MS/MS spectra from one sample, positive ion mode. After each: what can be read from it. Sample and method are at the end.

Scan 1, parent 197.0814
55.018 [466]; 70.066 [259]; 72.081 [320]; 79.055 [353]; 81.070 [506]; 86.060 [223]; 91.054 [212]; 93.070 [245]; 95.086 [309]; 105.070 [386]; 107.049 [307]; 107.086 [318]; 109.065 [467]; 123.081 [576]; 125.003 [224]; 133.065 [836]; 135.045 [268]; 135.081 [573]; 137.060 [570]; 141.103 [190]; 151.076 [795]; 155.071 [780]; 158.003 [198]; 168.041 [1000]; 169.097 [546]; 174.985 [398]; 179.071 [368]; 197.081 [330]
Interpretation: Losses from the precursor: C2H2O to 155.071, CH2O2 to 151.076, CH2O2 + H2O to 133.065, C2H2O3 to 123.081. Low-mass fragments fit 168.041 C6H6N3O3+, 155.071 C8H11O3+, 151.076 C9H11O2+, 137.060 C8H9O2+, 135.081 C9H11O+, 123.081 C8H11O+, 109.065 C7H9O+, 107.086 C8H11+, 107.049 C7H7O+, 105.070 C8H9+, 95.086 C7H11+, 93.070 C7H9+, 91.054 C7H7+, 86.060 C4H8NO+, 81.070 C6H9+, 79.055 C6H7+. No confident formula. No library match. Observed at 99 s.

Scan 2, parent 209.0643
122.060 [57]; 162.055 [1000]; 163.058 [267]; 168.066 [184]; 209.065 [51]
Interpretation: Ion C10H10NO4+, likely [M+H]+ of C10H9NO4; structure open. What was isolated is the M+1 isotope of that ion. Estimated probability 0.83. Observed at 109 s.

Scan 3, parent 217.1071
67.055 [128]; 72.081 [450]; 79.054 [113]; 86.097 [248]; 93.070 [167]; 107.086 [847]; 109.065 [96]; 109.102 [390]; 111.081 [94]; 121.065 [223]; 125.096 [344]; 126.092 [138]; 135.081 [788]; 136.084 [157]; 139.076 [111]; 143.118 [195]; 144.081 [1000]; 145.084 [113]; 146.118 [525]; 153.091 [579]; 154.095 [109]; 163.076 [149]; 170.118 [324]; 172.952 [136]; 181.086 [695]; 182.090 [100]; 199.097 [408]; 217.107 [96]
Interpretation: Losses from the precursor: H2O to 199.097, 2 H2O to 181.086, 3 H2O to 163.076, CH2O2 + H2O to 153.091. Low-mass fragments fit 153.091 C9H13O2+, 144.081 C10H10N+, 143.118 C7H15N2O+, 139.076 C8H11O2+, 126.092 C7H12NO+, 125.096 C8H13O+, 111.081 C7H11O+, 109.102 C8H13+, 109.065 C7H9O+, 107.086 C8H11+, 93.070 C7H9+, 86.097 C5H12N+, 79.054 C6H7+, 72.081 C4H10N+, 67.055 C5H7+. No confident formula. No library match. Observed at 115 s.

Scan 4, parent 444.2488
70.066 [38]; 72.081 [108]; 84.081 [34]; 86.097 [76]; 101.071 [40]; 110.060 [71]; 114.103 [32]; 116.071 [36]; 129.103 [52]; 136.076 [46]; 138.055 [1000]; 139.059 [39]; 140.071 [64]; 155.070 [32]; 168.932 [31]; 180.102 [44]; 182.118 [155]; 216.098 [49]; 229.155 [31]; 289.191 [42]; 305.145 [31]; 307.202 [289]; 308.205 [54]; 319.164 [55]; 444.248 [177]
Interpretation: Low-mass fragments fit 140.071 C7H10NO2+, 138.055 C7H8NO2+, 129.103 C6H13N2O+, 110.060 C6H8NO+, 86.097 C5H12N+, 72.081 C4H10N+. Tentative formulas, best first: C24H34N3O5+ (92% of fragment height). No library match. Observed at 127 s.

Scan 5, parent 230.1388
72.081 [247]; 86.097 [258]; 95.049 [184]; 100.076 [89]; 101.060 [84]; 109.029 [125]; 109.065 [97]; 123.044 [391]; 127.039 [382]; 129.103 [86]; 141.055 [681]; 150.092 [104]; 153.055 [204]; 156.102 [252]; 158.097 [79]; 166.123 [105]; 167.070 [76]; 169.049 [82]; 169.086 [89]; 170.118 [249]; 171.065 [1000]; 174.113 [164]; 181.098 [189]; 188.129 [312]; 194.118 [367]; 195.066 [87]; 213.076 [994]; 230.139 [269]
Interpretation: Best ion formula, uncertain: C11H20NO4+. Estimated probability 0.78. Observed at 131 s.
Peak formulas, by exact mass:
m/z 72.081 C4H10N+
m/z 86.097 C5H12N+
m/z 95.049 C6H7O+
m/z 100.076 C5H10NO+
m/z 101.060 C5H9O2+
m/z 109.029 C6H5O2+
m/z 109.065 C7H9O+
m/z 123.044 C7H7O2+
m/z 127.039 C6H7O3+
m/z 141.055 C7H9O3+ (loss of C4H11NO)
m/z 150.092 C9H12NO+ (loss of C2H8O3)
m/z 153.055 C8H9O3+ (loss of C3H11NO)
m/z 156.102 C8H14NO2+ (loss of C3H6O2)
m/z 158.097 C11H12N+ (loss of H8O4)
m/z 166.123 C10H16NO+ (loss of CH2O2 + H2O)
m/z 167.070 C9H11O3+ (loss of C2H9NO)
m/z 169.086 C9H13O3+ (loss of C2H7NO)
m/z 170.118 C9H16NO2+ (loss of C2H4O2)
m/z 171.065 C8H11O4+ (loss of C3H9N)
m/z 174.113 C8H16NO3+ (loss of C3H4O)
m/z 188.129 C9H18NO3+ (loss of C2H2O)
m/z 194.118 C11H16NO2+ (loss of 2 H2O)
m/z 230.139 C11H20NO4+ (precursor)

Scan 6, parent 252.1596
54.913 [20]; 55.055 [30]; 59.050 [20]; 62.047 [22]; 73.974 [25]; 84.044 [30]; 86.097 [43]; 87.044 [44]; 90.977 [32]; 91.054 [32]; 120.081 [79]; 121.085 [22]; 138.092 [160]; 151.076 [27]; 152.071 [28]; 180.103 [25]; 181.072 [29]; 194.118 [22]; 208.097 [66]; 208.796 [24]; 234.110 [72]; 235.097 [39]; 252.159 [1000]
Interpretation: Best ion formula, uncertain: C14H22NO3+. Estimated probability 0.73. Observed at 132 s.
Peak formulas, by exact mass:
m/z 55.055 C4H7+
m/z 59.050 C3H7O+
m/z 84.044 C4H6NO+
m/z 86.097 C5H12N+
m/z 87.044 C4H7O2+
m/z 91.054 C7H7+
m/z 120.081 C8H10N+
m/z 138.092 C8H12NO+
m/z 151.076 C9H11O2+
m/z 152.071 C8H10NO2+
m/z 180.103 C10H14NO2+ (loss of C4H8O)
m/z 194.118 C11H16NO2+ (loss of C3H6O)
m/z 208.097 C11H14NO3+ (loss of C3H8)
m/z 252.159 C14H22NO3+ (precursor)

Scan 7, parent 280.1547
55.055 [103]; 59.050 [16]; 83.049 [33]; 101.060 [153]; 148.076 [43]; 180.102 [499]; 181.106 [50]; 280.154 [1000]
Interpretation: Best ion formula, uncertain: C15H22NO4+. Estimated probability 0.74. Observed at 133 s.
Peak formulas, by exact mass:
m/z 55.055 C4H7+
m/z 83.049 C5H7O+
m/z 101.060 C5H9O2+
m/z 148.076 C9H10NO+
m/z 180.102 C10H14NO2+
m/z 280.154 C15H22NO4+ (precursor)

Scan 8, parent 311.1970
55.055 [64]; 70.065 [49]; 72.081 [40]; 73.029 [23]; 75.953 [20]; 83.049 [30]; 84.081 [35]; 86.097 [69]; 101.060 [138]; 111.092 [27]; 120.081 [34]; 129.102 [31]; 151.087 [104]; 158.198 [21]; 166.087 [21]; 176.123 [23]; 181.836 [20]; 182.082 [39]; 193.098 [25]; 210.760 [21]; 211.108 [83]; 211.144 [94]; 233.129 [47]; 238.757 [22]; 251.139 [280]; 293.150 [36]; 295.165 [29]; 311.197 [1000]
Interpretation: Best ion formula, uncertain: C16H27N2O4+. Another ion of the same compound would help confirm this. Estimated probability 0.76. Observed at 134 s.
Peak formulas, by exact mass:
m/z 55.055 C4H7+
m/z 70.065 C4H8N+
m/z 72.081 C4H10N+
m/z 73.029 C3H5O2+
m/z 83.049 C5H7O+
m/z 84.081 C5H10N+
m/z 86.097 C5H12N+
m/z 101.060 C5H9O2+
m/z 111.092 C6H11N2+
m/z 120.081 C8H10N+
m/z 129.102 C6H13N2O+
m/z 151.087 C8H11N2O+
m/z 166.087 C9H12NO2+
m/z 182.082 C9H12NO3+
m/z 193.098 C10H13N2O2+
m/z 211.108 C10H15N2O3+
m/z 211.144 C11H19N2O2+
m/z 233.129 C13H17N2O2+ (loss of C3H10O2)
m/z 251.139 C13H19N2O3+ (loss of C3H8O)
m/z 295.165 C15H23N2O4+ (loss of CH4)
m/z 311.197 C16H27N2O4+ (precursor)

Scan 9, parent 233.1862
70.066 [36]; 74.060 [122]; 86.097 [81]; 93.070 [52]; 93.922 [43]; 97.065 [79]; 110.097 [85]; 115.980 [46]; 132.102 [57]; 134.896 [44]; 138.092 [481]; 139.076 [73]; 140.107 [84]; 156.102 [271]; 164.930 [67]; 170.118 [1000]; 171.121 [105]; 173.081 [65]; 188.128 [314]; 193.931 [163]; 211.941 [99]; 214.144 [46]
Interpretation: Ion C11H25N2O3+, likely [M+NH4]+ of C11H21NO3; structure open. Estimated probability 0.78. Observed at 136 s.
Peak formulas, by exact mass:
m/z 74.060 C3H8NO+
m/z 86.097 C5H12N+
m/z 93.070 C7H9+
m/z 97.065 C6H9O+
m/z 110.097 C7H12N+
m/z 132.102 C6H14NO2+
m/z 138.092 C8H12NO+ (loss of C3H13NO2)
m/z 140.107 C8H14NO+ (loss of C3H11NO2)
m/z 156.102 C8H14NO2+ (loss of C3H11NO)
m/z 170.118 C9H16NO2+ (loss of C2H9NO)
m/z 188.128 C9H18NO3+ (loss of C2H7N)

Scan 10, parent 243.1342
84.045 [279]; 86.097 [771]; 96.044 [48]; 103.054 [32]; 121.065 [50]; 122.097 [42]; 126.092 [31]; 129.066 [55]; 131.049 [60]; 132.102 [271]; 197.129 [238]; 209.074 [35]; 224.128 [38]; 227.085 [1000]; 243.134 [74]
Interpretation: Best ion formula, uncertain: C11H19N2O4+. Estimated probability 0.83. Observed at 141 s.
Peak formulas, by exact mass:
m/z 84.045 C4H6NO+
m/z 86.097 C5H12N+
m/z 96.044 C5H6NO+
m/z 121.065 C8H9O+
m/z 122.097 C8H12N+
m/z 129.066 C5H9N2O2+
m/z 131.049 C9H7O+
m/z 132.102 C6H14NO2+
m/z 197.129 C10H17N2O2+ (loss of CH2O2)
m/z 243.134 C11H19N2O4+ (precursor)
Candidates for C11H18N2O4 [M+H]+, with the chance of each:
CC(C)CC1NC(=O)C(CCC(=O)O)NC1=O: 0.06
Pyroglutamylleucine, CC(C)CC(NC(=O)C1CCC(=O)N1)C(=O)O: 0.04
none of these: 0.90

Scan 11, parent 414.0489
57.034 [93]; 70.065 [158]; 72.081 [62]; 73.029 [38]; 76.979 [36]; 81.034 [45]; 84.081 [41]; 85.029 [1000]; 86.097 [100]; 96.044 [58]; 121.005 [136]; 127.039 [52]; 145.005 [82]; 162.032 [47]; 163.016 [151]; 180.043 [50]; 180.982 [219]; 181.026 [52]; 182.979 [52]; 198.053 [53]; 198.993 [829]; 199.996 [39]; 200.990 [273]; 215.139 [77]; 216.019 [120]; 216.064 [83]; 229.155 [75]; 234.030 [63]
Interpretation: [M+NH4]+ of C12H19Cl3O8; probably Sucralose, OCC1OC(OC2(CCl)OC(CCl)C(O)C2O)C(O)C(O)C1Cl or a near isomer. Class: Organooxygen compounds. Estimated probability 0.87. Observed at 144 s.
Peak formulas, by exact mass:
m/z 57.034 C3H5O+
m/z 81.034 C5H5O+
m/z 85.029 C4H5O2+
m/z 121.005 C4H6ClO2+
m/z 127.039 C6H7O3+
m/z 145.005 C6H6ClO2+
m/z 162.032 C6H9ClNO2+
m/z 163.016 C6H8ClO3+
m/z 180.043 C6H11ClNO3+
m/z 180.982 C6H7Cl2O2+
m/z 181.026 C6H10ClO4+
m/z 198.053 C6H13ClNO4+
m/z 198.993 C6H9Cl2O3+
m/z 216.019 C6H12Cl2NO3+
m/z 216.064 C6H15ClNO5+
m/z 234.030 C6H14Cl2NO4+
Candidates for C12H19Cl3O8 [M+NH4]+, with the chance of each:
Sucralose, OCC1OC(OC2(CCl)OC(CCl)C(O)C2O)C(O)C(O)C1Cl: 0.45
OCC1OC(CCl)(OC2OC(CCl)C(Cl)C(O)C2O)C(O)C1O: 0.08
OC1C(CCl)OC(OC2(CCl)OC(CCl)C(O)C2O)C(O)C1O: 0.06
OCC1(OC2OC(CCl)C(Cl)C(O)C2O)OC(CCl)C(O)C1O: 0.05
none of these: 0.36

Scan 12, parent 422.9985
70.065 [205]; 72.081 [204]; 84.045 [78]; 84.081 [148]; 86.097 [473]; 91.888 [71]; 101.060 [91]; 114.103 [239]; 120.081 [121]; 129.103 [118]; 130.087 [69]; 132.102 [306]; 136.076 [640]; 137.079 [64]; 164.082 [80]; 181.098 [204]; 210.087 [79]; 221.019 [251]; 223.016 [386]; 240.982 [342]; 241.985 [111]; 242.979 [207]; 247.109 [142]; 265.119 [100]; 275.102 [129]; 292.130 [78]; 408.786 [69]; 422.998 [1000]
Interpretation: Low-mass fragments fit 136.076 C8H10NO+, 132.102 C6H14NO2+, 130.087 C6H12NO2+, 129.103 C6H13N2O+, 120.081 C8H10N+, 114.103 C5H12N3+, 101.060 C5H9O2+, 86.097 C5H12N+, 84.081 C5H10N+, 84.045 C4H6NO+, 72.081 C4H10N+, 70.065 C4H8N+. No confident formula. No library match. Observed at 144 s.

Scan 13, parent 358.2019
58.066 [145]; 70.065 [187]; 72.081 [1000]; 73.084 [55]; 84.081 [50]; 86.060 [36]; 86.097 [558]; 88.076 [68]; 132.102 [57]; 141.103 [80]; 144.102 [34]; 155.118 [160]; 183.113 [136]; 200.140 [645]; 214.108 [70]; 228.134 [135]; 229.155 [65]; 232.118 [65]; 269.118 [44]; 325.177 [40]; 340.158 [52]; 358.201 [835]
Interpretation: Low-mass fragments fit 155.118 C8H15N2O+, 141.103 C7H13N2O+, 132.102 C6H14NO2+, 88.076 C4H10NO+, 86.097 C5H12N+, 72.081 C4H10N+, 70.065 C4H8N+, 58.066 C3H8N+. No confident formula. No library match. Observed at 149 s.

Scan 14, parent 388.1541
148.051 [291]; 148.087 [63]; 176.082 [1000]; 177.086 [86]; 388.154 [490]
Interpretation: Tentatively 4'-hydroxytrazodone, O=c1n(CCCN2CCN(c3ccc(O)c(Cl)c3)CC2)nc2ccccn12 (C19H22ClN5O2, [M+H]+). Class: Diazinanes. Estimated probability 0.63. Observed at 154 s.
Peak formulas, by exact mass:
m/z 148.051 C7H6N3O+
m/z 148.087 C8H10N3+
m/z 176.082 C9H10N3O+
m/z 388.154 C19H23ClN5O2+ (precursor)
Candidates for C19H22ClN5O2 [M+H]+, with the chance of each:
4'-hydroxytrazodone, O=c1n(CCCN2CCN(c3ccc(O)c(Cl)c3)CC2)nc2ccccn12: 0.63
O=c1n(CCC[N+]2([O-])CCN(c3cccc(Cl)c3)CC2)nc2ccccn12: 0.04
none of these: 0.33

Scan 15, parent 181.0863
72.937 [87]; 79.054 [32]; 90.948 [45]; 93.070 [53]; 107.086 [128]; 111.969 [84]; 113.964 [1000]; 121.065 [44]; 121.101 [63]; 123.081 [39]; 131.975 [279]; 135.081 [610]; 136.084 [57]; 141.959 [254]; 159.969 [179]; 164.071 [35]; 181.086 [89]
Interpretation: Best ion formula, uncertain: C10H13O3+. Much of the strong signal is not assigned to this ion. Observed at 157 s.
